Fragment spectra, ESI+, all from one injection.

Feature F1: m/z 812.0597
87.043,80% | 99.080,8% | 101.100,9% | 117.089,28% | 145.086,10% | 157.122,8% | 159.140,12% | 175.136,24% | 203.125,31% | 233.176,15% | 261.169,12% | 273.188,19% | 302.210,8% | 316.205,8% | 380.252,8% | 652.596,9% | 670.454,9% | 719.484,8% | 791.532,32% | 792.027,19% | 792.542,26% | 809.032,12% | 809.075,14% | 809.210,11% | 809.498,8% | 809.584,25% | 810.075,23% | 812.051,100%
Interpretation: By mass alone: 157.122 C9H17O2+, 145.086 C7H13O3+, 99.080 C6H11O+. RT 9.0 min.

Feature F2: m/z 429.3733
97.102,2% (C7H13+) | 137.095,6% (C9H13O+) | 139.075,3% (C8H11O2+) | 149.096,9% (C10H13O+) | 151.075,3% (C9H11O2+) | 163.111,12% (C11H15O+) | 164.116,2% | 165.091,55% (C10H13O2+) | 166.095,8% | 175.112,6% (C12H15O+) | 177.091,16% (C11H13O2+) | 177.123,3% | 178.093,3% | 179.106,5% (C11H15O2+) | 187.114,3% | 191.108,10% | 192.113,4% | 203.107,3% (C13H15O2+) | 205.122,8% (C13H17O2+) | 206.123,3% | 219.138,4% (C14H19O2+) | 220.144,3% | 233.153,7% (C15H21O2+) | 289.213,4% | 303.229,4% | 411.361,3% (C29H47O+) | 427.305,12% | 429.373,100% (C29H49O2+ precursor)
Interpretation: Likely formula C29H48O2 ([M+H]+, ion C29H49O2+). Class: Prenol lipids. RT 9.1 min.
Ranked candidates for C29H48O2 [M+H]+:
  30% C=C(C)CCCC(C)CCCC(C)CCCC1(C)CCc2c(C)c(O)c(C)c(C)c2O1
  3% C=C(C)C(CCC(C)CCCC(C)C)CCC1(C)CCc2c(C)c(O)c(C)c(C)c2O1
  67% not listed

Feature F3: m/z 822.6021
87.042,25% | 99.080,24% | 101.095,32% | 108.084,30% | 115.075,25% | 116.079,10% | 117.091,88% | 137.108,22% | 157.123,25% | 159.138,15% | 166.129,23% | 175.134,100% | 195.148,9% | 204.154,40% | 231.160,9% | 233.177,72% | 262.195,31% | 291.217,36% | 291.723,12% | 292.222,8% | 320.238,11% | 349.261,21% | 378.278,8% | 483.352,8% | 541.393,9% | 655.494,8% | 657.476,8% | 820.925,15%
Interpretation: By mass alone: 117.091 C6H13O2+, 115.075 C6H11O2+, 99.080 C6H11O+. RT 9.0 min.

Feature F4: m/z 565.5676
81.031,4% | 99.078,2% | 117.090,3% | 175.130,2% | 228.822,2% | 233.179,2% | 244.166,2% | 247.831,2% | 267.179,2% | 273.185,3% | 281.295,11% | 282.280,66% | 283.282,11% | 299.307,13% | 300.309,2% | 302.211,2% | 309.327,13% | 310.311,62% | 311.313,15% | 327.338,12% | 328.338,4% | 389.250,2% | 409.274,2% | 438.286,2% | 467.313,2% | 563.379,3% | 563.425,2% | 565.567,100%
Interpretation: Ion formula C36H73N2O2+; adduct and structure open. A better scan would help confirm this. RT 9.0 min.

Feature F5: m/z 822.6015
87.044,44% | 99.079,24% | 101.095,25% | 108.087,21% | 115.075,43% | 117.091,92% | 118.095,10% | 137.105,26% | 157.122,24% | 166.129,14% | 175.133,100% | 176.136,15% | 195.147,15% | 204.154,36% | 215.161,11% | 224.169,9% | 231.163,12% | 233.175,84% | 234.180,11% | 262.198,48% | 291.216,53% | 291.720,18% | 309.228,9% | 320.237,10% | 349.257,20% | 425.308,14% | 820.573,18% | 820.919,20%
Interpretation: By mass alone: 157.122 C9H17O2+, 117.091 C6H13O2+, 115.075 C6H11O2+, 101.095 C6H13O+, 87.044 C4H7O2+. RT 9.0 min.

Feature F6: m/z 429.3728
81.071,1% | 83.084,3% | 85.100,1% | 95.086,2% (C7H11+) | 97.103,1% | 137.097,1% | 149.097,5% | 163.111,8% (C11H15O+) | 165.090,35% (C10H13O2+) | 166.093,4% | 175.109,2% | 177.091,7% (C11H13O2+) | 177.124,1% | 190.098,1% | 191.108,5% | 203.144,1% | 205.123,4% | 206.121,1% | 219.137,5% (C14H19O2+) | 233.154,3% | 261.184,1% | 289.217,2% | 359.288,1% | 401.341,1% | 411.358,2% | 427.248,1% | 427.302,6% | 429.373,100% (C29H49O2+ precursor)
Interpretation: Ion formula C29H49O2+; adduct and structure open. A better scan would help confirm this. RT 9.1 min.

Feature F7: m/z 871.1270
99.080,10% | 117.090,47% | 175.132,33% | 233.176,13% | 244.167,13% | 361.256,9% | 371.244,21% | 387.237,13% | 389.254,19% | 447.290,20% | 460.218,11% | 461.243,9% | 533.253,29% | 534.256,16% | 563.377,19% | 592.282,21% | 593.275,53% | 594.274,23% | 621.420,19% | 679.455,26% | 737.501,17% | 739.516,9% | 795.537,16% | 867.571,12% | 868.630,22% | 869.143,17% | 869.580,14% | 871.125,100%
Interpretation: By mass alone: 117.090 C6H13O2+. RT 9.1 min.

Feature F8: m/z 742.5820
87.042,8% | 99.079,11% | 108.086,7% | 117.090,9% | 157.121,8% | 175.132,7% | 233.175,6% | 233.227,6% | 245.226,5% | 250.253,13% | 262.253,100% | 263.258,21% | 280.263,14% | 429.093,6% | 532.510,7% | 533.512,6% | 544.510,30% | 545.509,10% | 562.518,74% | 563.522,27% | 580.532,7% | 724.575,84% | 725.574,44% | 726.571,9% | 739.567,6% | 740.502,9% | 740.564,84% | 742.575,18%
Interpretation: Ion formula C42H80NO9+; adduct and structure open. A better scan would help confirm this. RT 9.0 min.

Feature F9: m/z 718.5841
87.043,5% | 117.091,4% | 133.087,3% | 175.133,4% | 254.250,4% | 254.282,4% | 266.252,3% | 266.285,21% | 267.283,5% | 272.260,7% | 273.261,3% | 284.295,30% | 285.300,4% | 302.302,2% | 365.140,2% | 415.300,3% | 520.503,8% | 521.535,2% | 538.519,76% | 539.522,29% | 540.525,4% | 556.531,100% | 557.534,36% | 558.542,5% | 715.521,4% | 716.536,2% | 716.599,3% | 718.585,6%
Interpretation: Ion formula C40H80NO9+; adduct and structure open. RT 9.1 min.

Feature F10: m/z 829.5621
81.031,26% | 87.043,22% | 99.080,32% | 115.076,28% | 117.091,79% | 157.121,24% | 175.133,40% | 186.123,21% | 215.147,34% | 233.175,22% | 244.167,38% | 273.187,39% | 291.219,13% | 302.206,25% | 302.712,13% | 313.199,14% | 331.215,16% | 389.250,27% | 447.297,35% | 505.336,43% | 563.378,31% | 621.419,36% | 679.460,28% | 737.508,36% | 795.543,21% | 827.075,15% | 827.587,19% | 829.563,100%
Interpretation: By mass alone: 157.121 C9H17O2+, 117.091 C6H13O2+, 99.080 C6H11O+, 87.043 C4H7O2+. RT 9.0 min.

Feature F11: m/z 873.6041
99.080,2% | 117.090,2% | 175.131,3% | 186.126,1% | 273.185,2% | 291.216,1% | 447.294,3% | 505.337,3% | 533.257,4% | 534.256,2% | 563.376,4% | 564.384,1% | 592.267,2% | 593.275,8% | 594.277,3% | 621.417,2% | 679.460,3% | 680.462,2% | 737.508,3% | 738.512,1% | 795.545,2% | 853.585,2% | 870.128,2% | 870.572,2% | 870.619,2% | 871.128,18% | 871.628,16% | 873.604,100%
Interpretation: By mass alone: 117.090 C6H13O2+, 99.080 C6H11O+. RT 9.1 min.

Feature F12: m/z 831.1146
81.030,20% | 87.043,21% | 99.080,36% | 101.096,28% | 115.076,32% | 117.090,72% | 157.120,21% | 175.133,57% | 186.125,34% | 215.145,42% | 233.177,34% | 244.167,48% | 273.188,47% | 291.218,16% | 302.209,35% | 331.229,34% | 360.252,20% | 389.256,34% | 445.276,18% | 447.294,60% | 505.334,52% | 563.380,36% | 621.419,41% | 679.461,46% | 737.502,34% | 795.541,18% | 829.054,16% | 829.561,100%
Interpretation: By mass alone: 101.096 C6H13O+, 99.080 C6H11O+. RT 9.0 min.

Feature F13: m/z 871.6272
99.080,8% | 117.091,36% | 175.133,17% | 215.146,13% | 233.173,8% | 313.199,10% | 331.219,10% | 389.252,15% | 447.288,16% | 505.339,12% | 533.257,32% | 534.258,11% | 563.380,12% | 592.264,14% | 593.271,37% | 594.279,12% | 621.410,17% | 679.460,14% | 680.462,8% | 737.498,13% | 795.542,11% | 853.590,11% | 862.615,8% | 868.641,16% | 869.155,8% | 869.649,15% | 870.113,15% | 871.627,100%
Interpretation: By mass alone: 117.091 C6H13O2+, 99.080 C6H11O+. RT 9.1 min.

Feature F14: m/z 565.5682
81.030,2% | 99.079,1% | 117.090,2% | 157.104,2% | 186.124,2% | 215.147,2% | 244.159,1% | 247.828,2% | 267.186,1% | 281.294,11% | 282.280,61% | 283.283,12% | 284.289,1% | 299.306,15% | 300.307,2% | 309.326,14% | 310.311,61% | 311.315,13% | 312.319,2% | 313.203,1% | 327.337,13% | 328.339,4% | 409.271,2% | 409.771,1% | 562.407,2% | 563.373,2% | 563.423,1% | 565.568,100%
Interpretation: Ion formula C36H73N2O2+; adduct and structure open. A better scan would help confirm this. RT 9.0 min.

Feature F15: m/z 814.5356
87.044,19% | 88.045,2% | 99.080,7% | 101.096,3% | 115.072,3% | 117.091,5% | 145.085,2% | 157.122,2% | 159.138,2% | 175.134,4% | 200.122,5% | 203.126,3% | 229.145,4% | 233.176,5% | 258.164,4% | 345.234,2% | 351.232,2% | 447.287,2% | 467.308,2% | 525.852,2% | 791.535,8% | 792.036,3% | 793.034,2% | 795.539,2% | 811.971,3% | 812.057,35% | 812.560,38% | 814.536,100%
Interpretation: By mass alone: 159.138 C9H19O2+, 157.122 C9H17O2+, 145.085 C7H13O3+, 117.091 C6H13O2+, 101.096 C6H13O+, 99.080 C6H11O+, 87.044 C4H7O2+. RT 9.0 min.

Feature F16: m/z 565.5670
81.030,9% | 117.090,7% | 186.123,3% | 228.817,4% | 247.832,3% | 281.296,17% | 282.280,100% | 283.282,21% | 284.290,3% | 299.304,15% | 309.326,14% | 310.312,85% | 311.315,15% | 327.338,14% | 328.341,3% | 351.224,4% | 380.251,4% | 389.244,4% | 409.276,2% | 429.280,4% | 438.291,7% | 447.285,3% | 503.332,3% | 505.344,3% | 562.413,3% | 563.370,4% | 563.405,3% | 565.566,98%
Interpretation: Ion formula C36H73N2O2+; adduct and structure open. A better scan would help confirm this. RT 9.0 min.

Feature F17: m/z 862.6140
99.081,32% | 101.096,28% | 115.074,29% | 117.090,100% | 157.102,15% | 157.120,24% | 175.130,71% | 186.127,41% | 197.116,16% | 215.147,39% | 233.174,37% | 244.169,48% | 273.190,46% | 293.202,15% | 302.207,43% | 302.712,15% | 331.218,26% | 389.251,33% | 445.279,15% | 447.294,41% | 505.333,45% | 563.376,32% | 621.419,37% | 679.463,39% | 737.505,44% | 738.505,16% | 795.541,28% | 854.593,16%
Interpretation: By mass alone: 117.090 C6H13O2+, 101.096 C6H13O+, 99.081 C6H11O+. RT 9.1 min.

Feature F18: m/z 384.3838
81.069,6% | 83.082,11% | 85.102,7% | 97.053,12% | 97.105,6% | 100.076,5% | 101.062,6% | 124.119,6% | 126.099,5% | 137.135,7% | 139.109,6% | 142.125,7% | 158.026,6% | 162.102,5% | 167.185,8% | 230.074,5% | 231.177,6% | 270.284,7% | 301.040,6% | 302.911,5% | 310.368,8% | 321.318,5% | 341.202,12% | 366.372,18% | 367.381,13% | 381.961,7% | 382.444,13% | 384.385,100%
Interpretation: Ion formula C24H50NO2+; adduct and structure open. RT 9.0 min.

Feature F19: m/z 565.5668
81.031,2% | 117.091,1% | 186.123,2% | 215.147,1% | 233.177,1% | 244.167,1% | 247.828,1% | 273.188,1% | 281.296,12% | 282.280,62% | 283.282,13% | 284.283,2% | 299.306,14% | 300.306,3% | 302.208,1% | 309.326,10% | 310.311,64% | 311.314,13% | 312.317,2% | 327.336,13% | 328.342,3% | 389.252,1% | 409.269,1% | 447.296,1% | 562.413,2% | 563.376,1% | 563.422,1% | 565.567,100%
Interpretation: Ion formula C36H73N2O2+; adduct and structure open. A better scan would help confirm this. RT 9.0 min.

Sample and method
Species: Homo sapiens
Acquired on: maXis
Study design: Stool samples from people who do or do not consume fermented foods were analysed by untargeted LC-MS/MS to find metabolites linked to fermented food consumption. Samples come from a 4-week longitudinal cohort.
Material: feces
Title: Danone fermentation study
MassIVE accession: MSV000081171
